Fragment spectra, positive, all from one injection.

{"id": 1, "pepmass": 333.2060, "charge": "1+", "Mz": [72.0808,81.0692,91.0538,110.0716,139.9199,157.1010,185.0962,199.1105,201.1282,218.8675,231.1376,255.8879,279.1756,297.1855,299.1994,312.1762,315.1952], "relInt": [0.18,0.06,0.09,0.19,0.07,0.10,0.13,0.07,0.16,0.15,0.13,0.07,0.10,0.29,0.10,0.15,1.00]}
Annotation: Ion formula probably C20H29O4+. RT 411 s. Energy setting: 32.
Peak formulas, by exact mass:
81.0692 C6H9+
91.0538 C7H7+
157.1010 C12H13+ loss of C8H16O4
185.0962 C13H13O+ loss of C7H16O3
201.1282 C14H17O+ loss of C6H12O3
231.1376 C15H19O2+ loss of C5H10O2
279.1756 C20H23O+ loss of 3 H2O
297.1855 C20H25O2+ loss of 2 H2O
315.1952 C20H27O3+ loss of H2O

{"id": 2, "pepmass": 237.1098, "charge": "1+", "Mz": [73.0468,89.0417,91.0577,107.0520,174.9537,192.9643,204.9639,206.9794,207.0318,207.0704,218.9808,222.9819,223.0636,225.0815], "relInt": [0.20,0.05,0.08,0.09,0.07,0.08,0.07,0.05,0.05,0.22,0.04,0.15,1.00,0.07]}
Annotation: Reads as siloxane background ion. The spectrum may be mixed. RT 411 s. Energy setting: 32.

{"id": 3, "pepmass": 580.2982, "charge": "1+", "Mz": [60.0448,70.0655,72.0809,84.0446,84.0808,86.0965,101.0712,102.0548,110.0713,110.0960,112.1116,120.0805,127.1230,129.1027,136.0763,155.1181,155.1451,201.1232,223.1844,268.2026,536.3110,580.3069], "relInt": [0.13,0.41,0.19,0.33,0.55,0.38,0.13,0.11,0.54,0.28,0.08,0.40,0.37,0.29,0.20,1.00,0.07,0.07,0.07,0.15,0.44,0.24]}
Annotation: Low-mass fragments fit 155.1181 C8H15N2O+, 136.0763 C8H10NO+, 129.1027 C6H13N2O+, 127.1230 C7H15N2+, 120.0805 C8H10N+, 112.1116 C7H14N+, 110.0960 C7H12N+, 110.0713 C5H8N3+, 102.0548 C4H8NO2+, 101.0712 C4H9N2O+, 86.0965 C5H12N+, 84.0808 C5H10N+, 84.0446 C4H6NO+, 72.0809 C4H10N+, 70.0655 C4H8N+, 60.0448 C2H6NO+. Often a marker: 136.0763 (tyrosine immonium), 120.0805 (phenylalanine immonium), 110.0713 (histidine immonium); isomers are possible. RT 411 s. Energy setting: 32.

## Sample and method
Organism or sample type: Homo sapiens
MS platform: Thermo Q Exactive HF-X Orbitrap
Material: seminal plasma
Clinical group: normal semen quality
Birth outcome: Live birth
This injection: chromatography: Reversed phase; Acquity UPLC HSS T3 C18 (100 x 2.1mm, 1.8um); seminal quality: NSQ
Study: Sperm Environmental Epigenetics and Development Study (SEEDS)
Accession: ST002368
